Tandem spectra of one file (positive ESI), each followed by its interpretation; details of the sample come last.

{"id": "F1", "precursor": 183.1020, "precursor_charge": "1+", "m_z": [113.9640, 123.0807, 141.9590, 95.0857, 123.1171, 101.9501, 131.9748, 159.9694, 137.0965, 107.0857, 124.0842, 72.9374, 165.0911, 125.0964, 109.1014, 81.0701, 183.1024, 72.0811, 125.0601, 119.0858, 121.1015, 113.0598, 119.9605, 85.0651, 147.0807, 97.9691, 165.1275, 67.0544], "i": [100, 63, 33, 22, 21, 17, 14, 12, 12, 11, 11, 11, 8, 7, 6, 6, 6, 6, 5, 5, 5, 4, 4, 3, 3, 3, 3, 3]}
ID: Ion C10H15O3+, likely [M+H]+ of C10H14O3; structure open. Some main peaks are unassigned, so the spectrum may be mixed. Retention time: 225 s.

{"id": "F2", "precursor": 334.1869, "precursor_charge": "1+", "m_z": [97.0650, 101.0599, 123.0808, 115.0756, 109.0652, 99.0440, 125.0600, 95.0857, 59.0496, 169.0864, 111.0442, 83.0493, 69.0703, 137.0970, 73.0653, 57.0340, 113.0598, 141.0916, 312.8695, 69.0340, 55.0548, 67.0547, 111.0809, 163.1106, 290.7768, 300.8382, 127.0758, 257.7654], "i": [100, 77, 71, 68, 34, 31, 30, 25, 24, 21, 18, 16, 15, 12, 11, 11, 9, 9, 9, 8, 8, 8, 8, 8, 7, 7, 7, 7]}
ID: Ion C15H28NO7+, likely [M+NH4]+ of C15H24O7; structure open. (p = 0.86). Retention time: 261 s.
Assigned peaks: 55.0548: C4H7+ | 57.0340: C3H5O+ | 59.0496: C3H7O+ | 67.0547: C5H7+ | 69.0340: C4H5O+ | 69.0703: C5H9+ | 73.0653: C4H9O+ | 83.0493: C5H7O+ | 95.0857: C7H11+ | 97.0650: C6H9O+ | 99.0440: C5H7O2+ | 101.0599: C5H9O2+ | 109.0652: C7H9O+ | 111.0442: C6H7O2+ | 111.0809: C7H11O+ | 113.0598: C6H9O2+ | 115.0756: C6H11O2+ | 125.0600: C7H9O2+ | 127.0758: C7H11O2+ | 137.0970: C9H13O+ loss of C6H15NO6 | 141.0916: C8H13O2+ loss of C7H15NO5 | 169.0864: C9H13O3+ loss of C6H15NO4

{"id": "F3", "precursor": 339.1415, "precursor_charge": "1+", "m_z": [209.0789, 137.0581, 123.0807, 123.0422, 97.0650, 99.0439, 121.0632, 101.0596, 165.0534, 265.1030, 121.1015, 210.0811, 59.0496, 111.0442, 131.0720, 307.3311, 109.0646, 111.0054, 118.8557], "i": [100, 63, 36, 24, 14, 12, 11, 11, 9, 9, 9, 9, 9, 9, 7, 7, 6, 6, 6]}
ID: Ion C15H24NaO7+, likely [M+Na]+ of C15H24O7; structure open. (p = 0.89). Retention time: 224 s.
Assigned peaks: 59.0496: C3H7O+ | 97.0650: C6H9O+ | 99.0439: C5H7O2+ | 101.0596: C5H9O2+ | 109.0646: C7H9O+ | 111.0054: C3H4NaO3+ | 111.0442: C6H7O2+ | 121.0632: C6H10NaO+ | 121.1015: C9H13+ | 123.0422: C5H8NaO2+ | 137.0581: C6H10NaO2+ | 165.0534: C7H10NaO3+ loss of C8H14O4 | 209.0789: C9H14NaO4+ loss of C6H10O3

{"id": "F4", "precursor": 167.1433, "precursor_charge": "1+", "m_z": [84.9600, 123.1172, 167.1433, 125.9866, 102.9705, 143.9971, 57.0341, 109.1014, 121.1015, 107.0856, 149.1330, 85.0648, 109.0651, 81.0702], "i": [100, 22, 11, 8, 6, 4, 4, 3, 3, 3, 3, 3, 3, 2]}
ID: The ion is C11H19O+. Some main peaks are unassigned, so the spectrum may be mixed. Retention time: 240 s.

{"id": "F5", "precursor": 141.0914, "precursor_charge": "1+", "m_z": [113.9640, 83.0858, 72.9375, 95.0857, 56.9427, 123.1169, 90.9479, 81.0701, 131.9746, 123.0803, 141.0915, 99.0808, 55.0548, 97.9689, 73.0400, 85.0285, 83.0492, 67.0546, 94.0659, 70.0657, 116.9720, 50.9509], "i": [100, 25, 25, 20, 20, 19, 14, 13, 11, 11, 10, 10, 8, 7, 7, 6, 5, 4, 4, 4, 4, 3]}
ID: Ion C8H13O2+, likely [M+H]+ of C8H12O2; structure open. Some main peaks are unassigned, so the spectrum may be mixed. Retention time: 257 s.

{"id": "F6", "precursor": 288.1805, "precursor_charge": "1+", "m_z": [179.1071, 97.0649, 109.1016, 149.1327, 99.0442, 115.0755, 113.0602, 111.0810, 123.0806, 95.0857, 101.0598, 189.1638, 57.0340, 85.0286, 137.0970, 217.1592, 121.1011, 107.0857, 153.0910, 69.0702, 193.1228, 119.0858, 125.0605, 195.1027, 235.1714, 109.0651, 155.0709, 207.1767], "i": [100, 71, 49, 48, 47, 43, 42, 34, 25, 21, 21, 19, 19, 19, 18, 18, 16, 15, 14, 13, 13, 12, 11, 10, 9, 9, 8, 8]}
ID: Best ion formula, uncertain: C14H26NO5+. (p = 0.76). Retention time: 244 s.
Assigned peaks: 57.0340: C3H5O+ | 69.0702: C5H9+ | 85.0286: C4H5O2+ | 95.0857: C7H11+ loss of C7H15NO5 | 97.0649: C6H9O+ loss of C8H17NO4 | 99.0442: C5H7O2+ loss of C9H19NO3 | 101.0598: C5H9O2+ loss of C9H17NO3 | 107.0857: C8H11+ loss of C6H15NO5 | 109.0651: C7H9O+ loss of C7H17NO4 | 109.1016: C8H13+ loss of C6H13NO5 | 111.0810: C7H11O+ loss of C7H15NO4 | 113.0602: C6H9O2+ loss of C8H17NO3 | 115.0755: C6H11O2+ loss of C8H15NO3 | 119.0858: C9H11+ loss of C5H15NO5 | 121.1011: C9H13+ loss of C5H13NO5 | 125.0605: C7H9O2+ loss of C7H17NO3 | 137.0970: C9H13O+ loss of C5H13NO4 | 149.1327: C11H17+ loss of C3H9NO5 | 153.0910: C9H13O2+ loss of C5H13NO3 | 155.0709: C8H11O3+ loss of C6H15NO2 | 179.1071: C11H15O2+ loss of C3H11NO3 | 193.1228: C12H17O2+ loss of C2H9NO3 | 195.1027: C11H15O3+ loss of C3H11NO2

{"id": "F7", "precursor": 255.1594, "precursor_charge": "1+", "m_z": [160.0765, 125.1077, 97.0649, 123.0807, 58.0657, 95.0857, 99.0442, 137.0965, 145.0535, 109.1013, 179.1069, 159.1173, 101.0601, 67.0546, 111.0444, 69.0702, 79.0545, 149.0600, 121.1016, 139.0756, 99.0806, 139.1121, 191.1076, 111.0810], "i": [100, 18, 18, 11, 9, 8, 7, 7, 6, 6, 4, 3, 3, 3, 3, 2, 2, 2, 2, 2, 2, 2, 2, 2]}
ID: Ion C14H23O4+, likely [M+H]+ of C14H22O4; structure open. Some main peaks are unassigned, so the spectrum may be mixed. Retention time: 258 s.

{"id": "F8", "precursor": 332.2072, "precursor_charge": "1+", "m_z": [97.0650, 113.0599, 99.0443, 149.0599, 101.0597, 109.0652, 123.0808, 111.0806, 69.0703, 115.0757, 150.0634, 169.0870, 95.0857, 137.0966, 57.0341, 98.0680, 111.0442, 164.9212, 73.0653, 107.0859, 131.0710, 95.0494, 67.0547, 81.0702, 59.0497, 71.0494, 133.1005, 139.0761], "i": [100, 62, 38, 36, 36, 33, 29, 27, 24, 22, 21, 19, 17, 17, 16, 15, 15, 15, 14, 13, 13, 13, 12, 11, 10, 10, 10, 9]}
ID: Ion C16H30NO6+, likely [M+NH4]+ of C16H26O6; structure open. (p = 0.87). Retention time: 250 s.
Assigned peaks: 57.0341: C3H5O+ | 59.0497: C3H7O+ | 67.0547: C5H7+ | 69.0703: C5H9+ | 71.0494: C4H7O+ | 73.0653: C4H9O+ | 81.0702: C6H9+ | 95.0494: C6H7O+ | 95.0857: C7H11+ | 97.0650: C6H9O+ | 99.0443: C5H7O2+ | 101.0597: C5H9O2+ | 107.0859: C8H11+ | 109.0652: C7H9O+ | 111.0442: C6H7O2+ | 111.0806: C7H11O+ | 113.0599: C6H9O2+ | 115.0757: C6H11O2+ | 131.0710: C6H11O3+ | 137.0966: C9H13O+ loss of C7H17NO5 | 139.0761: C8H11O2+ loss of C8H19NO4 | 149.0599: C9H9O2+ loss of C7H21NO4 | 169.0870: C9H13O3+ loss of C7H17NO3

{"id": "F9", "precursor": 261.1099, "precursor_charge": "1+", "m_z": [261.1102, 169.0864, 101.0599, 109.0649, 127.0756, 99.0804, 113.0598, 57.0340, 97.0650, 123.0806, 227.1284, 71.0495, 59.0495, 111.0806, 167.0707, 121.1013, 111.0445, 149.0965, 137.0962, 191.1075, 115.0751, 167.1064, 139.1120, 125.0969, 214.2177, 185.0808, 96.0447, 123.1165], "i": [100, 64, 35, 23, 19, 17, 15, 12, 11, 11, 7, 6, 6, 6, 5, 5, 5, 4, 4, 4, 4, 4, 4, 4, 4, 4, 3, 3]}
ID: Ion C13H18NaO4+, likely [M+Na]+ of C13H18O4; structure open. A better scan would help confirm this. (p = 0.76). Retention time: 238 s.
Assigned peaks: 57.0340: C3H5O+ | 59.0495: C3H7O+ | 71.0495: C4H7O+ loss of C9H11NaO3 | 97.0650: C6H9O+ loss of C7H9NaO3 | 99.0804: C6H11O+ loss of C7H7NaO3 | 101.0599: C5H9O2+ loss of C8H9NaO2 | 109.0649: C7H9O+ loss of C6H9NaO3 | 111.0445: C6H7O2+ loss of C7H11NaO2 | 111.0806: C7H11O+ loss of C6H7NaO3 | 113.0598: C6H9O2+ loss of C7H9NaO2 | 115.0751: C6H11O2+ loss of C7H7NaO2 | 121.1013: C9H13+ loss of C4H5NaO4 | 123.1165: C9H15+ loss of C4H3NaO4 | 125.0969: C8H13O+ loss of C5H5NaO3 | 127.0756: C7H11O2+ loss of C6H7NaO2 | 137.0962: C9H13O+ loss of C4H5NaO3 | 139.1120: C9H15O+ loss of C4H3NaO3 | 149.0965: C10H13O+ loss of C3H5NaO3 | 167.0707: C9H11O3+ loss of C4H7NaO | 167.1064: C10H15O2+ loss of C3H3NaO2 | 169.0864: C9H13O3+ loss of C4H5NaO | 185.0808: C9H13O4+ loss of C4H5Na | 191.1075: C12H15O2+ loss of CH3NaO2 | 261.1102: C13H18NaO4+ precursor

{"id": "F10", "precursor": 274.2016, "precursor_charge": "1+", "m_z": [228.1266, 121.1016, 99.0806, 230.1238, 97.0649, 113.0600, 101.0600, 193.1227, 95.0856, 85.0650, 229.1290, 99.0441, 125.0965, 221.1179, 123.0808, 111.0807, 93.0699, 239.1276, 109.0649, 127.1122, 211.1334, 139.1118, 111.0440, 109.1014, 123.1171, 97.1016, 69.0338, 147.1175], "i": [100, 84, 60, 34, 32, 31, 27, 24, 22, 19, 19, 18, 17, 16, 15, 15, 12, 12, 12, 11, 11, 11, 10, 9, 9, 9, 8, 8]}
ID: Ion C14H28NO4+, likely [M+NH4]+ of C14H24O4; structure open. (p = 0.89). Retention time: 249 s.
Assigned peaks: 69.0338: C4H5O+ | 85.0650: C5H9O+ loss of C9H19NO3 | 93.0699: C7H9+ loss of C7H19NO4 | 95.0856: C7H11+ loss of C7H17NO4 | 97.0649: C6H9O+ loss of C8H19NO3 | 97.1016: C7H13+ loss of C7H15NO4 | 99.0441: C5H7O2+ loss of C9H21NO2 | 99.0806: C6H11O+ loss of C8H17NO3 | 101.0600: C5H9O2+ loss of C9H19NO2 | 109.0649: C7H9O+ loss of C7H19NO3 | 109.1014: C8H13+ loss of C6H15NO4 | 111.0440: C6H7O2+ loss of C8H21NO2 | 111.0807: C7H11O+ loss of C7H17NO3 | 113.0600: C6H9O2+ loss of C8H19NO2 | 121.1016: C9H13+ loss of C5H15NO4 | 123.1171: C9H15+ loss of C5H13NO4 | 125.0965: C8H13O+ loss of C6H15NO3 | 127.1122: C8H15O+ loss of C6H13NO3 | 139.1118: C9H15O+ loss of C5H13NO3 | 147.1175: C11H15+ loss of C3H13NO4 | 193.1227: C12H17O2+ loss of C2H11NO2 | 211.1334: C12H19O3+ loss of C2H9NO

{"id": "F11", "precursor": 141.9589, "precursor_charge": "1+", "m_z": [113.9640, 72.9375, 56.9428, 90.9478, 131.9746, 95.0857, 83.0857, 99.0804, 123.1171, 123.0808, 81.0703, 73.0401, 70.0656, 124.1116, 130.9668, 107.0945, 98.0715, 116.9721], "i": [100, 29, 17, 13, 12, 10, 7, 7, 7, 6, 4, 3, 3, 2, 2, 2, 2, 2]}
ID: Probably not a sample metabolite as such: iron adduct ion, FeC3H4NO2+. (p = 0.97). Retention time: 257 s.

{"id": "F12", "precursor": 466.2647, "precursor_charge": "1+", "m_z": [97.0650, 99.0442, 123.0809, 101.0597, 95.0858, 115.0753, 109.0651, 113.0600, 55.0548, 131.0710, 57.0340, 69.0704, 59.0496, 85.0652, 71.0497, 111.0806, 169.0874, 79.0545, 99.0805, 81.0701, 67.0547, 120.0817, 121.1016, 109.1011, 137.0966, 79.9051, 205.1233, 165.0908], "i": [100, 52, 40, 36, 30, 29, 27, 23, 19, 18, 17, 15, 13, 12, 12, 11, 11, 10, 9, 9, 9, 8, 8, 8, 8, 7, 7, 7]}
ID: Ion C21H40NO10+, likely [M+NH4]+ of C21H36O10; structure open. (p = 0.73). Retention time: 233 s.
Assigned peaks: 55.0548: C4H7+ | 57.0340: C3H5O+ | 59.0496: C3H7O+ | 67.0547: C5H7+ | 69.0704: C5H9+ | 71.0497: C4H7O+ | 79.0545: C6H7+ | 81.0701: C6H9+ | 85.0652: C5H9O+ | 95.0858: C7H11+ | 97.0650: C6H9O+ | 99.0442: C5H7O2+ | 99.0805: C6H11O+ | 101.0597: C5H9O2+ | 109.0651: C7H9O+ | 109.1011: C8H13+ | 111.0806: C7H11O+ | 113.0600: C6H9O2+ | 115.0753: C6H11O2+ | 121.1016: C9H13+ | 131.0710: C6H11O3+ | 137.0966: C9H13O+ | 165.0908: C10H13O2+ | 205.1233: C13H17O2+

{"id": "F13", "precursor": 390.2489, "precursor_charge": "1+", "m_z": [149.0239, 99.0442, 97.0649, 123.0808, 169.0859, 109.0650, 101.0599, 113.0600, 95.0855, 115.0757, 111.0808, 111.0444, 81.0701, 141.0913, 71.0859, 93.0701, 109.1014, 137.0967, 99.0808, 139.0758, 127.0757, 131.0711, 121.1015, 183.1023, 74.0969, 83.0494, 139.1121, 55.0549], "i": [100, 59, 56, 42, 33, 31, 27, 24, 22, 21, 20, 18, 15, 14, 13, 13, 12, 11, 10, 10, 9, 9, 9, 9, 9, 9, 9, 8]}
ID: Best ion formula, uncertain: C19H36NO7+. (p = 0.81). Retention time: 245 s.
Assigned peaks: 55.0549: C4H7+ | 71.0859: C5H11+ | 81.0701: C6H9+ | 83.0494: C5H7O+ | 93.0701: C7H9+ | 95.0855: C7H11+ | 97.0649: C6H9O+ | 99.0442: C5H7O2+ | 99.0808: C6H11O+ | 101.0599: C5H9O2+ | 109.0650: C7H9O+ | 109.1014: C8H13+ | 111.0444: C6H7O2+ | 111.0808: C7H11O+ | 113.0600: C6H9O2+ | 115.0757: C6H11O2+ | 121.1015: C9H13+ | 127.0757: C7H11O2+ | 131.0711: C6H11O3+ | 137.0967: C9H13O+ | 139.0758: C8H11O2+ | 139.1121: C9H15O+ | 141.0913: C8H13O2+ | 149.0239: C8H5O3+ | 169.0859: C9H13O3+ | 183.1023: C10H15O3+

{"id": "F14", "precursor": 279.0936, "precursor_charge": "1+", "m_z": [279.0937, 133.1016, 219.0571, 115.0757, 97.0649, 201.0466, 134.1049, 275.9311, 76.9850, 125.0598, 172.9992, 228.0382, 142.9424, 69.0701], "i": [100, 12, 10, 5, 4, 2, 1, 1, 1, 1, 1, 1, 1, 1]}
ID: The ion is C18H16OP+. Retention time: 263 s.

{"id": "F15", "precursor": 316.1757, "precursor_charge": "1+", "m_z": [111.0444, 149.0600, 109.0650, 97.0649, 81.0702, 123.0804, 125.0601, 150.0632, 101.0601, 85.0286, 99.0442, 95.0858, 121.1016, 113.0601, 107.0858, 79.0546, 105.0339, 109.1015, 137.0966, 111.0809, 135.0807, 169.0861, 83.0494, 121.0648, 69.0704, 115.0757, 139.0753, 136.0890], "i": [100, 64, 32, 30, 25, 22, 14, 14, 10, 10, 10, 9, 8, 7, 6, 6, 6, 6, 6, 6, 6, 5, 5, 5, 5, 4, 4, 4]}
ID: Ion C15H26NO6+, likely [M+NH4]+ of C15H22O6; structure open. (p = 0.72). Retention time: 262 s.
Assigned peaks: 69.0704: C5H9+ | 79.0546: C6H7+ | 81.0702: C6H9+ | 83.0494: C5H7O+ | 85.0286: C4H5O2+ | 95.0858: C7H11+ | 97.0649: C6H9O+ | 99.0442: C5H7O2+ | 101.0601: C5H9O2+ | 105.0339: C7H5O+ | 107.0858: C8H11+ | 109.0650: C7H9O+ | 109.1015: C8H13+ | 111.0444: C6H7O2+ | 111.0809: C7H11O+ | 113.0601: C6H9O2+ | 115.0757: C6H11O2+ | 121.0648: C8H9O+ loss of C7H17NO5 | 121.1016: C9H13+ loss of C6H13NO6 | 125.0601: C7H9O2+ loss of C8H17NO4 | 135.0807: C9H11O+ loss of C6H15NO5 | 137.0966: C9H13O+ loss of C6H13NO5 | 139.0753: C8H11O2+ loss of C7H15NO4 | 149.0600: C9H9O2+ loss of C6H17NO4 | 169.0861: C9H13O3+ loss of C6H13NO3

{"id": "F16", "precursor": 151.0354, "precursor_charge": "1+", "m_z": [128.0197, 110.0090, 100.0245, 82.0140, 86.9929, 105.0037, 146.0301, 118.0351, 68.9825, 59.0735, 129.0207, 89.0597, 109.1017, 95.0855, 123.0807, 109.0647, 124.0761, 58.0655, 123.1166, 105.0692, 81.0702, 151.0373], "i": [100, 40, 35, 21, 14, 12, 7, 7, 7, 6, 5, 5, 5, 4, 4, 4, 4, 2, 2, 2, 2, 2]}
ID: Probably not a sample metabolite as such: magnesium adduct ion, MgC5H7N2O2+. (p = 0.79). Retention time: 251 s.

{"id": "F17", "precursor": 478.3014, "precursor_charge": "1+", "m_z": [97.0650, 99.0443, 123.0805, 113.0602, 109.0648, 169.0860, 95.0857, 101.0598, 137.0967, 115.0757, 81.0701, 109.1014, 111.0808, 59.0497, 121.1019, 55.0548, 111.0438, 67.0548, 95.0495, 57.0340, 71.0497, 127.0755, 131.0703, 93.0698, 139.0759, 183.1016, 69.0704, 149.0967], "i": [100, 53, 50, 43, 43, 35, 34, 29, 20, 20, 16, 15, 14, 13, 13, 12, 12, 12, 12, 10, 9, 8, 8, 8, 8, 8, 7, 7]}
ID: Ion C23H44NO9+, likely [M+NH4]+ of C23H40O9; structure open. (p = 0.83). Retention time: 233 s.
Assigned peaks: 55.0548: C4H7+ | 57.0340: C3H5O+ | 59.0497: C3H7O+ | 67.0548: C5H7+ | 69.0704: C5H9+ | 71.0497: C4H7O+ | 81.0701: C6H9+ | 93.0698: C7H9+ | 95.0495: C6H7O+ | 95.0857: C7H11+ | 97.0650: C6H9O+ | 99.0443: C5H7O2+ | 101.0598: C5H9O2+ | 109.0648: C7H9O+ | 109.1014: C8H13+ | 111.0438: C6H7O2+ | 111.0808: C7H11O+ | 113.0602: C6H9O2+ | 115.0757: C6H11O2+ | 121.1019: C9H13+ | 127.0755: C7H11O2+ | 131.0703: C6H11O3+ | 137.0967: C9H13O+ | 139.0759: C8H11O2+ | 149.0967: C10H13O+ | 169.0860: C9H13O3+ | 183.1016: C10H15O3+

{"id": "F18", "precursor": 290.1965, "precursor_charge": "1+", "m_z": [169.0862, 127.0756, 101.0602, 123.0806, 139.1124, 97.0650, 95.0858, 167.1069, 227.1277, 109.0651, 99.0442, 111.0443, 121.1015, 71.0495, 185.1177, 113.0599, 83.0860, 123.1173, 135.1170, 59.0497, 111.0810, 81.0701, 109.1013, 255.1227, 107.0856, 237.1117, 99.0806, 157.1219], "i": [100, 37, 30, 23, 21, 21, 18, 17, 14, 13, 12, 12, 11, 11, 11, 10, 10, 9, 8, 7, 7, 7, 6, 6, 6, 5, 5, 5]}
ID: Ion C14H28NO5+, likely [M+NH4]+ of C14H24O5; structure open. (p = 0.89). Retention time: 256 s.
Assigned peaks: 59.0497: C3H7O+ | 71.0495: C4H7O+ | 81.0701: C6H9+ | 83.0860: C6H11+ | 95.0858: C7H11+ loss of C7H17NO5 | 97.0650: C6H9O+ loss of C8H19NO4 | 99.0442: C5H7O2+ loss of C9H21NO3 | 99.0806: C6H11O+ loss of C8H17NO4 | 101.0602: C5H9O2+ loss of C9H19NO3 | 107.0856: C8H11+ loss of C6H17NO5 | 109.0651: C7H9O+ loss of C7H19NO4 | 109.1013: C8H13+ loss of C6H15NO5 | 111.0443: C6H7O2+ loss of C8H21NO3 | 111.0810: C7H11O+ loss of C7H17NO4 | 113.0599: C6H9O2+ loss of C8H19NO3 | 121.1015: C9H13+ loss of C5H15NO5 | 123.1173: C9H15+ loss of C5H13NO5 | 127.0756: C7H11O2+ loss of C7H17NO3 | 135.1170: C10H15+ loss of C4H13NO5 | 139.1124: C9H15O+ loss of C5H13NO4 | 157.1219: C9H17O2+ loss of C5H11NO3 | 185.1177: C10H17O3+ loss of C4H11NO2 | 227.1277: C12H19O4+ loss of C2H9NO

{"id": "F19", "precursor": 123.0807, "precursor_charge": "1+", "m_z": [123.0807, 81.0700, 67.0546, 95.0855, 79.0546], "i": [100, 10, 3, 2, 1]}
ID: Ion C8H11O+, likely [M+H]+ of C8H10O; structure open. (p = 0.88). Retention time: 235 s.
Chance of each structure for C8H10O [M+H]+: 2-Phenylethanol, OCCc1ccccc1 0.05 | 2-Methylbenzyl alcohol, Cc1ccccc1CO 0.04 | 2,6-Xylenol, Cc1cccc(C)c1O 0.04 | 1-Phenylethanol, CC(O)c1ccccc1 0.03 | something else 0.84
Assigned peaks: 67.0546: C5H7+ loss of C3H4O | 79.0546: C6H7+ loss of C2H4O | 81.0700: C6H9+ loss of C2H2O | 95.0855: C7H11+ loss of CO

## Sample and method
Source: Homo sapiens
Mass spectrometer: Q Exactive
Preparation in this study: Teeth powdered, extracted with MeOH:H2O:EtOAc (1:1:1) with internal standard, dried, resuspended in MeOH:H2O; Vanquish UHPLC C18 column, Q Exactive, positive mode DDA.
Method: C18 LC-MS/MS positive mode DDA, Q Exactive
Material: tooth crown (enamel and dentin)
Treatment: hydrogen peroxide bleaching
Study: phase 3 300 human teeth samples
Repository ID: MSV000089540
